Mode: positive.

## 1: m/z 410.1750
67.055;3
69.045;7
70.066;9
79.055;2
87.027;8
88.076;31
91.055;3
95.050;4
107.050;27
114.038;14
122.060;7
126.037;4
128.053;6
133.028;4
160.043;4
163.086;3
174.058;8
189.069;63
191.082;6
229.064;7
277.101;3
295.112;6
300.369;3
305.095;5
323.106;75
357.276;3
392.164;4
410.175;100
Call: Tentative formulas, best first: C19H28N3O5S+, score 0.53. If right, neutral C19H27N3O5S, [M+H]+. Under C19H28N3O5S+: fragments: 392.164 C19H26N3O4S+, 323.106 C15H19N2O4S+, 305.095 C15H17N2O3S+, 295.112 C14H19N2O3S+, 277.101 C14H17N2O2S+, 191.082 C10H11N2O2+, 174.058 C7H12NO2S+, 160.043 C6H10NO2S+, 133.028 C8H5O2+, 128.053 C6H10NS+, 126.037 C6H8NS+, 122.060 C7H8NO+, 114.038 C5H8NS+, 107.050 C7H7O+, 95.050 C6H7O+, 88.076 C4H10NO+, 87.027 C4H7S+, 70.066 C4H8N+, 69.045 C3H5N2+. Retention time: 206 s.

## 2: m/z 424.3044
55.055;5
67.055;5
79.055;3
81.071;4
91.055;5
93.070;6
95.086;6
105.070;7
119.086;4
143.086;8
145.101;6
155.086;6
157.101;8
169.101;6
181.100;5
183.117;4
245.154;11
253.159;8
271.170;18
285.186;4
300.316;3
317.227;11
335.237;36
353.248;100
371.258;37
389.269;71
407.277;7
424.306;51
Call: [M+NH4]+ of C24H38O5; best candidate, uncertain: 3-alpha-7-beta-12-keto, CC(CCC(=O)O)C1CCC2C3C(O)CC4CC(O)CCC4(C)C3CC(=O)C12C. Likely class: Steroids and steroid derivatives. Retention time: 218 s.
Possible structures for C24H38O5 [M+NH4]+ (probability): 3-alpha-7-beta-12-keto, CC(CCC(=O)O)C1CCC2C3C(O)CC4CC(O)CCC4(C)C3CC(=O)C12C, p=0.52; CC(CCC(=O)O)C1CCC2C3CC(O)C4CC(O)CCC4(C)C3CC(=O)C12C, p=0.04; something else, p=0.44
Peak assignments: 55.055 C4H7+; 67.055 C5H7+; 81.071 C6H9+; 91.055 C7H7+; 93.070 C7H9+; 95.086 C7H11+; 105.070 C8H9+; 119.086 C9H11+; 143.086 C11H11+; 145.101 C11H13+; 155.086 C12H11+; 157.101 C12H13+; 169.101 C13H13+; 181.100 C14H13+; 335.237 C24H31O+; 353.248 C24H33O2+; 371.258 C24H35O3+; 389.269 C24H37O4+; 407.277 C24H39O5+; 424.306 C24H42NO5+ precursor

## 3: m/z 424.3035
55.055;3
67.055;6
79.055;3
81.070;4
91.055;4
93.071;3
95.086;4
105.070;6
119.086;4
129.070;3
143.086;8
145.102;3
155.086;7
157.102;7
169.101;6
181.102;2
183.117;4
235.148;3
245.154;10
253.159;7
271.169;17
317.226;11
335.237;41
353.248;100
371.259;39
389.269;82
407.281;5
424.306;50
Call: [M+NH4]+ of C24H38O5; best candidate, uncertain: 3-alpha-7-beta-12-keto, CC(CCC(=O)O)C1CCC2C3C(O)CC4CC(O)CCC4(C)C3CC(=O)C12C. Likely class: Steroids and steroid derivatives. Retention time: 224 s.
Possible structures for C24H38O5 [M+NH4]+ (probability): 3-alpha-7-beta-12-keto, CC(CCC(=O)O)C1CCC2C3C(O)CC4CC(O)CCC4(C)C3CC(=O)C12C, p=0.51; CC(CCC(=O)O)C1CCC2C3CC(O)C4CC(O)CCC4(C)C3CC(=O)C12C, p=0.04; something else, p=0.45
Peak assignments: 67.055 C5H7+; 105.070 C8H9+; 143.086 C11H11+; 155.086 C12H11+; 157.102 C12H13+; 169.101 C13H13+; 335.237 C24H31O+; 353.248 C24H33O2+; 371.259 C24H35O3+; 389.269 C24H37O4+; 407.281 C24H39O5+; 424.306 C24H42NO5+ precursor

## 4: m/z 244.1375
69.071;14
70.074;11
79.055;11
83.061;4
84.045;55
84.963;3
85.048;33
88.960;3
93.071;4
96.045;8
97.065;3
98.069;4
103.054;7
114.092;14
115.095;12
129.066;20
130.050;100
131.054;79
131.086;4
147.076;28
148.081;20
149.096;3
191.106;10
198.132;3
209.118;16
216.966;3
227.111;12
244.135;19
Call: Ion formula probably C11H19N2O4+. The selected precursor is its M+1 isotope peak. Retention time: 226 s.

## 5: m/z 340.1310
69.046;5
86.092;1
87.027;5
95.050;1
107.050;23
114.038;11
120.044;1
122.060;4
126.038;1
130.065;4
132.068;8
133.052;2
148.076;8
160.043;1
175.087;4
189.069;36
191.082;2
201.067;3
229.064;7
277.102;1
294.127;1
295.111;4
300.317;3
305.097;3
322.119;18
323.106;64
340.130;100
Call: Neutral losses: NH3 to 323.106. Tentative formulas, best first: C16H23NO5P+, score 0.60; C13H23N3NaO4S+, score 0.28. If right, neutral C16H22NO5P, [M+H]+. Under C16H23NO5P+: peaks explained: 323.106 C16H20O5P+, 322.119 C16H21NO4P+, 295.111 C15H20O4P+, 229.064 C10H14O4P+, 201.067 C9H14O3P+, 148.076 C9H10NO+, 130.065 C9H8N+, 122.060 C7H8NO+, 107.050 C7H7O+. Retention time: 266 s.

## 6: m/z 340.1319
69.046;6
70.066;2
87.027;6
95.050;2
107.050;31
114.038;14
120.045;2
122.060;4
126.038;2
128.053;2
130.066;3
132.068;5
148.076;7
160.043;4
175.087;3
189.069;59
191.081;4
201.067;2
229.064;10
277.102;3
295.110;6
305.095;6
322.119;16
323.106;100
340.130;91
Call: Neutral losses: NH3 to 323.106. Tentative formulas, best first: C15H22N3O4S+, score 0.63; C15H19FN3O5+, score 0.12. If right, neutral C15H21N3O4S, [M+H]+. Under C15H22N3O4S+: fragments: 323.106 C15H19N2O4S+, 305.095 C15H17N2O3S+, 295.110 C14H19N2O3S+, 229.064 C9H13N2O3S+, 189.069 C7H13N2O2S+, 160.043 C6H10NO2S+, 148.076 C9H10NO+, 114.038 C5H8NS+, 107.050 C7H7O+, 87.027 C4H7S+, 69.046 C3H5N2+. Retention time: 271 s.

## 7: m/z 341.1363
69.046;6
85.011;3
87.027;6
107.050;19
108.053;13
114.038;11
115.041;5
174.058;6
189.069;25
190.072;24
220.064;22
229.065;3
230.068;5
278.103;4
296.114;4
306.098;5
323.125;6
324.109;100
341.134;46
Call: Ion formula probably C15H21N2O7+. The call may need more than this one scan. Retention time: 282 s.
Peak assignments: 69.046 C3H5N2+; 107.050 C7H7O+; 190.072 C7H12NO5+; 220.064 C14H8N2O+•; 230.068 C9H12NO6+; 306.098 C15H16NO6+; 323.125 C15H19N2O6+; 324.109 C15H18NO7+; 341.134 C15H21N2O7+ precursor

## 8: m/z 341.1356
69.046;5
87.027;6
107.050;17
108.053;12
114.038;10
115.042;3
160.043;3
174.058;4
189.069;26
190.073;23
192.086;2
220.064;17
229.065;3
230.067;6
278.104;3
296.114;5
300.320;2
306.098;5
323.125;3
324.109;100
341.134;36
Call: Ion formula probably C15H21N2O7+. The call may need more than this one scan. Retention time: 286 s.
Peak assignments: 69.046 C3H5N2+; 107.050 C7H7O+; 190.073 C7H12NO5+; 220.064 C14H8N2O+•; 230.067 C9H12NO6+; 296.114 C14H18NO6+; 306.098 C15H16NO6+; 324.109 C15H18NO7+; 341.134 C15H21N2O7+ precursor

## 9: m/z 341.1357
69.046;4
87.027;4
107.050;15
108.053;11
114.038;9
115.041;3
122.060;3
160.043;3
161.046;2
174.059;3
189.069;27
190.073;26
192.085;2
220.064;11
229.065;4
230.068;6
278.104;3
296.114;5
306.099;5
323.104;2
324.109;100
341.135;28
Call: Neutral losses: NH3 to 324.109. Retention time: 292 s.

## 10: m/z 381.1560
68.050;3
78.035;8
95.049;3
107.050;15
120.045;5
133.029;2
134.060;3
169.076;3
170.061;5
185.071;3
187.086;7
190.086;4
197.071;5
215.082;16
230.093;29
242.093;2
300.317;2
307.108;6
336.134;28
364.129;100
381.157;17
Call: Likely formula C20H20N4O4 ([M+H]+, ion C20H21N4O4+). Retention time: 295 s.
Peak assignments: 78.035 C5H4N+; 107.050 C7H7O+; 120.045 C7H6NO+; 170.061 C11H8NO+; 187.086 C11H11N2O+; 190.086 C11H12NO2+; 197.071 C12H9N2O+; 215.082 C12H11N2O2+; 230.093 C12H12N3O2+; 307.108 C18H15N2O3+; 336.134 C19H18N3O3+; 364.129 C20H18N3O4+; 381.157 C20H21N4O4+ precursor

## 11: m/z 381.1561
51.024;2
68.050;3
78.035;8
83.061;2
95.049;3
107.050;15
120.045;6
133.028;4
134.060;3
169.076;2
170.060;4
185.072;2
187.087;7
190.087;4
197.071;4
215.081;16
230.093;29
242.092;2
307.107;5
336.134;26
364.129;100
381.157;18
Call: Likely formula C20H20N4O4 ([M+H]+, ion C20H21N4O4+). Retention time: 296 s.
Peak assignments: 78.035 C5H4N+; 107.050 C7H7O+; 120.045 C7H6NO+; 170.060 C11H8NO+; 187.087 C11H11N2O+; 190.087 C11H12NO2+; 197.071 C12H9N2O+; 215.081 C12H11N2O2+; 230.093 C12H12N3O2+; 307.107 C18H15N2O3+; 336.134 C19H18N3O3+; 364.129 C20H18N3O4+; 381.157 C20H21N4O4+ precursor

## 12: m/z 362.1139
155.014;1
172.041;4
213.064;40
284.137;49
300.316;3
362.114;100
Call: [M+Na]+ of C15H21N3O4S; best candidate, uncertain: CC1(C)SC(CNC(=O)C(N)c2ccc(O)cc2)NC1C(=O)O. Retention time: 296 s.
Possible structures for C15H21N3O4S [M+Na]+ (probability): CC1(C)SC(CNC(=O)C(N)c2ccc(O)cc2)NC1C(=O)O, p=0.55; something else, p=0.45
Peak assignments: 213.064 C10H10N2NaO2+; 284.137 C14H19N3NaO2+; 362.114 C15H21N3NaO4S+ precursor

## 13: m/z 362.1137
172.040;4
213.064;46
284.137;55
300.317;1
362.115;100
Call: [M+Na]+ of C15H21N3O4S; best candidate, uncertain: CC1(C)SC(CNC(=O)C(N)c2ccc(O)cc2)NC1C(=O)O. Retention time: 299 s.
Possible structures for C15H21N3O4S [M+Na]+ (probability): CC1(C)SC(CNC(=O)C(N)c2ccc(O)cc2)NC1C(=O)O, p=0.55; something else, p=0.45
Peak assignments: 213.064 C10H10N2NaO2+; 284.137 C14H19N3NaO2+; 362.115 C15H21N3NaO4S+ precursor

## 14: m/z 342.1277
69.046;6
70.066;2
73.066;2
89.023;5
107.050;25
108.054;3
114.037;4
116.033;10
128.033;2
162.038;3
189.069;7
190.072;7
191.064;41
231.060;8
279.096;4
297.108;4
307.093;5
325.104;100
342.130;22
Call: Fragments with one fitting formula: 116.033 C4H6NO3+, 69.046 C3H5N2+. The spectrum may be mixed. Retention time: 300 s.

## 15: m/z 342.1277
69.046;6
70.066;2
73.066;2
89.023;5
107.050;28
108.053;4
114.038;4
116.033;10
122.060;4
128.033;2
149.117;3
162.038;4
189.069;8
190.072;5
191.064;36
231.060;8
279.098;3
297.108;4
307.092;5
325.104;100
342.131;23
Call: Fragments with one fitting formula: 89.023 C3H5O3+, 69.046 C3H5N2+. The spectrum may be mixed. Retention time: 301 s.

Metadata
Source: Homo sapiens
Acquired on: Thermo Q Exactive HF hybrid Orbitrap
Sample: material: feces; clinical group: not peanut allergic (tolerant); time: infancy; allergic infant: Tolerant infant; chromatography: HILIC; SeQuant ZIC-pHILIC (150 x 2.1 mm,5um)
Study: Stool global metabolite levels in peanut allergy (Part 2)
Accession: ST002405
